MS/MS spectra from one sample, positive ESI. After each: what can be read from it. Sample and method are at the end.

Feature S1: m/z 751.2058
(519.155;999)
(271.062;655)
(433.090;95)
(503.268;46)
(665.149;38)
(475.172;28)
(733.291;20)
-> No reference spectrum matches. Tentative formulas, best first: C28H40N4O18P+ 0.09. tR 51.5 min. Energy setting: 35.

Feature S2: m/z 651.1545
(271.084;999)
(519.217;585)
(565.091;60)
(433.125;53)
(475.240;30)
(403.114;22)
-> Best ion formula, uncertain: C29H31O17+. A better scan would help confirm this. tR 51.5 min. Energy setting: 35.

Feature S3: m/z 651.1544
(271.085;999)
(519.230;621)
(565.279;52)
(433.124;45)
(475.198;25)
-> Best ion formula, uncertain: C29H31O17+. A better scan would help confirm this. Much of the strong signal is not assigned to this ion. tR 51.6 min. Energy setting: 35.

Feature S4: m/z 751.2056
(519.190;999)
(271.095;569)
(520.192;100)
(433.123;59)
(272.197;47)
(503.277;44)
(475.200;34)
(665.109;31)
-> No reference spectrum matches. Tentative formulas, best first: C28H40N4O18P+ 0.09. tR 51.6 min. Energy setting: 35.

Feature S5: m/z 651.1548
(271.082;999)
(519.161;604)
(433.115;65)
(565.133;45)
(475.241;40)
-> Composition C29H31O17+; not identified further. A better scan would help confirm this. (p = 0.98). tR 51.7 min. Energy setting: 35.

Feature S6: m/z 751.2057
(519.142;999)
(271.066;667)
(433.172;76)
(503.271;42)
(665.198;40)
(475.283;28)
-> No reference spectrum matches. Tentative formulas, best first: C28H40N4O18P+ 0.13. tR 51.7 min. Energy setting: 35.

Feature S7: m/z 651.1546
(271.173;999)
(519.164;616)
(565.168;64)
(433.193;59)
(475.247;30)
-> Composition C29H31O17+; not identified further. A better scan would help confirm this. Much of the strong signal is not assigned to this ion. tR 51.7 min. Energy setting: 35.

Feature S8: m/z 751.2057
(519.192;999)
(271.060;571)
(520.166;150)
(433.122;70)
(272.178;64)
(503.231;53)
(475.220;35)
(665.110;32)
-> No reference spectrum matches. Tentative formulas, best first: C42H36KN2O9+ 0.09. tR 51.7 min. Energy setting: 35.

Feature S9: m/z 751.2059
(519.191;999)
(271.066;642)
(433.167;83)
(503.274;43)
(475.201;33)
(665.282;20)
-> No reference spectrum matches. Tentative formulas, best first: C28H40N4O18P+ 0.17. tR 51.8 min. Energy setting: 35.

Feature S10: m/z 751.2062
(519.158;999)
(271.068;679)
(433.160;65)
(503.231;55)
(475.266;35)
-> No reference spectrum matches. Tentative formulas, best first: C28H40N4O18P+ 0.13. tR 51.9 min. Energy setting: 35.

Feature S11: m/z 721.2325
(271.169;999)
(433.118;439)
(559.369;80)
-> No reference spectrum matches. Tentative formulas, best first: C34H41O17+ 0.84. Top candidate: [M+H]+ of C34H40O17. tR 51.9 min. Energy setting: 35.

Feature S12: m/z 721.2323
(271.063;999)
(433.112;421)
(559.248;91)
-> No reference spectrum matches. Tentative formulas, best first: C28H42N4O16P+ 0.14. tR 51.9 min. Energy setting: 35.

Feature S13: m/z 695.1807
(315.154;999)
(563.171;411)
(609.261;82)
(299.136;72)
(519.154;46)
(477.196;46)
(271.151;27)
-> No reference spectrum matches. Tentative formulas, best first: C25H36N4O17P+ 0.15. tR 51.9 min. Energy setting: 35.

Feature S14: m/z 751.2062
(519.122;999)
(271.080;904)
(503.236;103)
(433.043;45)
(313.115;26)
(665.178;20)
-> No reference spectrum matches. Tentative formulas, best first: C28H40N4O18P+ 0.14. tR 52.0 min. Energy setting: 35.

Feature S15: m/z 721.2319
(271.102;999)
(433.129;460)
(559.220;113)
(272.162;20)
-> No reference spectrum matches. Tentative formulas, best first: C29H41N2O19+ 0.15. tR 52.0 min. Energy setting: 35.

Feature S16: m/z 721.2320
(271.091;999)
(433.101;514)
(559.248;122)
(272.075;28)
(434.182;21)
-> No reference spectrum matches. Tentative formulas, best first: C29H41N2O19+ 0.13. tR 52.0 min. Energy setting: 35.

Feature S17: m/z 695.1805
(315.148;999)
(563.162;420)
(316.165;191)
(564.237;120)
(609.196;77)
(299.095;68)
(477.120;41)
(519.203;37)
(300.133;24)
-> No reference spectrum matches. Tentative formulas, best first: C23H41N2O18P2+ 0.12. tR 52.1 min. Energy setting: 35.

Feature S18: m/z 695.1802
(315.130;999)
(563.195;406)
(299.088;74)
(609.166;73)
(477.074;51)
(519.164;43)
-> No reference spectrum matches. Tentative formulas, best first: C29H36NaO18+ 0.48. tR 52.1 min. Energy setting: 35.

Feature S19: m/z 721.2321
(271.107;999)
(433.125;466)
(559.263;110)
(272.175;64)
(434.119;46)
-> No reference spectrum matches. Tentative formulas, best first: C28H42N4O16P+ 0.11. tR 52.1 min. Energy setting: 35.

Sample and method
Listed for the study as a whole: Petroselinum crispum, blank sample
Mass spectrometer: LTQ-FT (Thermo Fisher Scientific)
Sample metadata: tissue: shoot; organism: Petroselinum crispum; treatment: cultivation shelf grown, 15N labeled; cultivar: Paramount
Project: LC-MS analysis of parsley
Repository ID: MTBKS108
